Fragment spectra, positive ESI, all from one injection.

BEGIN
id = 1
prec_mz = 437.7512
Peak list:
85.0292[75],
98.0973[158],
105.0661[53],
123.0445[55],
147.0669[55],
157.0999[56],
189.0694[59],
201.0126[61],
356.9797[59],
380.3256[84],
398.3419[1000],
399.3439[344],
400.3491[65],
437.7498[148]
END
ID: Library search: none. No formula scored well. By mass alone: 105.0661 C3H9N2O2+, 98.0973 C6H12N+, 85.0292 C4H5O2+. Observed at 2.9 min.

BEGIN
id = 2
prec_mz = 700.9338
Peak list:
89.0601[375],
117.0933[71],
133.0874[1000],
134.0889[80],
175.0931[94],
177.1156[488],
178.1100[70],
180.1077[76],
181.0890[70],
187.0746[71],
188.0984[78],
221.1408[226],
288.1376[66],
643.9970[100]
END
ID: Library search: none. No formula scored well. By mass alone: 133.0874 C6H13O3+, 89.0601 C4H9O2+. Observed at 3.1 min.

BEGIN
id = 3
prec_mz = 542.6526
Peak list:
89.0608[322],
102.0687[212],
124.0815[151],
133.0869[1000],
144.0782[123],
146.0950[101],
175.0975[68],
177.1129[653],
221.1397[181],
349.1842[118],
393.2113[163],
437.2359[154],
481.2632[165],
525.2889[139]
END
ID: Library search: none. No formula scored well. By mass alone: 89.0608 C4H9O2+. Observed at 3.3 min.

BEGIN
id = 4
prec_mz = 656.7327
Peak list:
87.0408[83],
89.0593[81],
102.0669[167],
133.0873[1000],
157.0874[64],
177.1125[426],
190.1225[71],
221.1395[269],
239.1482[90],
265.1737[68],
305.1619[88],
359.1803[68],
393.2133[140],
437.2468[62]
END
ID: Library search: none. No formula scored well. By mass alone: 157.0874 C8H13O3+, 133.0873 C6H13O3+, 89.0593 C4H9O2+. Observed at 3.5 min.

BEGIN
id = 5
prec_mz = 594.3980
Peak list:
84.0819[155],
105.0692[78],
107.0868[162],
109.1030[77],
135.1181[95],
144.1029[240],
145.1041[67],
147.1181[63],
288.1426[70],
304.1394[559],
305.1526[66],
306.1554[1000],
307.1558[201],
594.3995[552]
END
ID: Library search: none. Candidate ion formulas, none certain: C31H57NNaO8+ 0.12. By mass alone: 147.1181 C11H15+, 135.1181 C10H15+, 107.0868 C8H11+, 84.0819 C5H10N+. Observed at 4.5 min.

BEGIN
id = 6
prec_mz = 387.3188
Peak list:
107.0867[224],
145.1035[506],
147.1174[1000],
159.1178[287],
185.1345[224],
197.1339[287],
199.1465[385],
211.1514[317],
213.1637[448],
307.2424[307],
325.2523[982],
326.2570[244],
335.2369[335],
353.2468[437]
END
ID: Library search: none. No formula scored well. By mass alone: 159.1178 C12H15+, 147.1174 C11H15+, 107.0867 C8H11+. Observed at 5.6 min.

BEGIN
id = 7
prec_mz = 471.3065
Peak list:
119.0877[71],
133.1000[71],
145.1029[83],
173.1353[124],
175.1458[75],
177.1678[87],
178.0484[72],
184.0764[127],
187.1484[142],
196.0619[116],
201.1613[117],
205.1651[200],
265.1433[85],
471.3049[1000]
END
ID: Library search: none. No formula scored well. By mass alone: 145.1029 C11H13+. Observed at 5.6 min.

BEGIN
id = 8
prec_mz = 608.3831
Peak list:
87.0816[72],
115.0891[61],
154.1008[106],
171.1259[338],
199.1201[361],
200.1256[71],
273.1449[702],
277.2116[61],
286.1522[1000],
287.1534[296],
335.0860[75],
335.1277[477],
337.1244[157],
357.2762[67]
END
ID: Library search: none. No formula scored well. By mass alone: 87.0816 C5H11O+. Observed at 6.0 min.

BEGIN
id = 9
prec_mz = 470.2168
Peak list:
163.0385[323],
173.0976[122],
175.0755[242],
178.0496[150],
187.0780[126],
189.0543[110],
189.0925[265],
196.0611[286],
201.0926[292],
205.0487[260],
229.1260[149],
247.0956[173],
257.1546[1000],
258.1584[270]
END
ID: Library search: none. No formula scored well. Observed at 6.4 min.

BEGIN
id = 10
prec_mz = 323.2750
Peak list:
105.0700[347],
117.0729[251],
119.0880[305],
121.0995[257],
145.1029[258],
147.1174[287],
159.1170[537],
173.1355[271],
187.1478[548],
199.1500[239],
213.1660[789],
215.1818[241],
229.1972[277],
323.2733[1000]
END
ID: Composition C24H35+; not identified further. Observed at 8.1 min.

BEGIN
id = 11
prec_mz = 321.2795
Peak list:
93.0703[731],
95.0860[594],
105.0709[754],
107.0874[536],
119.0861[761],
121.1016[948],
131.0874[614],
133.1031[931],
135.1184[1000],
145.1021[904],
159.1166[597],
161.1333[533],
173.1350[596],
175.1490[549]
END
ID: C21H37O2+; most likely C21H36O2 as [M+H]+. No structure assigned. Observed at 8.5 min.
Candidates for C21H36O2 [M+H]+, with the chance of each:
  pregnanediol, CC(O)C1CCC2C3CCC4CC(O)CCC4(C)C3CCC12C, p=0.28
  bolasterone m, CC1CC2CC(O)CCC2(C)C2CCC3(C)C(CCC3(C)O)C12, p=0.05
  none of these, p=0.67
Peak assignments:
  93.0703 C7H9+
  95.0860 C7H11+
  105.0709 C8H9+
  119.0861 C9H11+
  121.1016 C9H13+
  131.0874 C10H11+
  135.1184 C10H15+
  145.1021 C11H13+
  161.1333 C12H17+
  175.1490 C13H19+

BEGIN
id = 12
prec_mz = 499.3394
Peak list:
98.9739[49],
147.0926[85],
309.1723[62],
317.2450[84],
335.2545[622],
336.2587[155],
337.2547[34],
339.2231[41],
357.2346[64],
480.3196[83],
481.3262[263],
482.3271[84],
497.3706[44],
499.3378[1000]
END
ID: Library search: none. No formula scored well. By mass alone: 147.0926 C9H11N2+. Observed at 8.7 min.

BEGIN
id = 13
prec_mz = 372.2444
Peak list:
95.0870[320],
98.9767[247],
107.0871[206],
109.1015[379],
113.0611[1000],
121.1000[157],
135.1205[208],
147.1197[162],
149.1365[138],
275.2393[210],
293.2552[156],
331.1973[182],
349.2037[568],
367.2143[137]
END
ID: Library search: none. No formula scored well. By mass alone: 113.0611 C6H9O2+, 109.1015 C8H13+, 107.0871 C8H11+, 95.0870 C7H11+. Observed at 10.1 min.

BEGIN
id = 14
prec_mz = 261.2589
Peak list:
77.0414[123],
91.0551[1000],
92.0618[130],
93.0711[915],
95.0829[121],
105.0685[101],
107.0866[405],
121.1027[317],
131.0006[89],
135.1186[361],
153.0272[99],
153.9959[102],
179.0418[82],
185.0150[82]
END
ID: Best ion formula, uncertain: C19H33+. A better scan would help confirm this. Observed at 10.7 min.
Peak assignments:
  91.0551 C7H7+
  92.0618 C7H8+•
  93.0711 C7H9+
  107.0866 C8H11+
  121.1027 C9H13+
  135.1186 C10H15+

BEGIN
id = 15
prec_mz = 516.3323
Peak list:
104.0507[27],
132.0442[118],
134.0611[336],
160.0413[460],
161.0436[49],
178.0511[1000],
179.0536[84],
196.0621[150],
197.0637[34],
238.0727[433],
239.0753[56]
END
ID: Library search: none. Candidate ion formulas, none certain: C27H50NO6S+ 0.12. Observed at 11.3 min.

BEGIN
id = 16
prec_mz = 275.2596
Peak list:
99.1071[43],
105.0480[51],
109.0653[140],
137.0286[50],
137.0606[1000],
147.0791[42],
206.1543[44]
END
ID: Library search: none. Candidate ion formulas, none certain: C16H35O3+ 0.17. Observed at 11.6 min.

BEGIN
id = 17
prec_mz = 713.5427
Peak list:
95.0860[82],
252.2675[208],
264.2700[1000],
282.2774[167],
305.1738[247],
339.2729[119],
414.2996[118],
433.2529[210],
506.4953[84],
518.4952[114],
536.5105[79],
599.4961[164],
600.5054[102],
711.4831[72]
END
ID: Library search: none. No formula scored well. By mass alone: 95.0860 C7H11+. Observed at 14.9 min.

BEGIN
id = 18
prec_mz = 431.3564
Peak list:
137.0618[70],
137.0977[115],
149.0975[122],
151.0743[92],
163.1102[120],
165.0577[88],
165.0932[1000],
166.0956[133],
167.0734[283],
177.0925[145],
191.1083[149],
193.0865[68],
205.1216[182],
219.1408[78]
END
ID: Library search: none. No formula scored well. By mass alone: 149.0975 C10H13O+, 137.0977 C9H13O+. Observed at 15.7 min.

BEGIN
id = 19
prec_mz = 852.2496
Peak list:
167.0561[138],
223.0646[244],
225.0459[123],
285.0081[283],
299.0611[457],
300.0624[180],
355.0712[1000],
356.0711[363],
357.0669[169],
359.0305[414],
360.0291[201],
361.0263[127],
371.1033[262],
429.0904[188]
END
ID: Likely siloxane background ion. Observed at 16.2 min.

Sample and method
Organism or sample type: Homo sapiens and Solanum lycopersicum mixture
Instrument: maXis
Preparation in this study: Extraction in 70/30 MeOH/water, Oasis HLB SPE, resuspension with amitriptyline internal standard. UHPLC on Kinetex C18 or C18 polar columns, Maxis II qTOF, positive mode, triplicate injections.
This injection: extract: 70/30 methanol/water, SPE Oasis HLB; material: mixture of human serum (NIST SRM 1950), human fecal extracts and tomato seedling extract; serum percent: 0
Title: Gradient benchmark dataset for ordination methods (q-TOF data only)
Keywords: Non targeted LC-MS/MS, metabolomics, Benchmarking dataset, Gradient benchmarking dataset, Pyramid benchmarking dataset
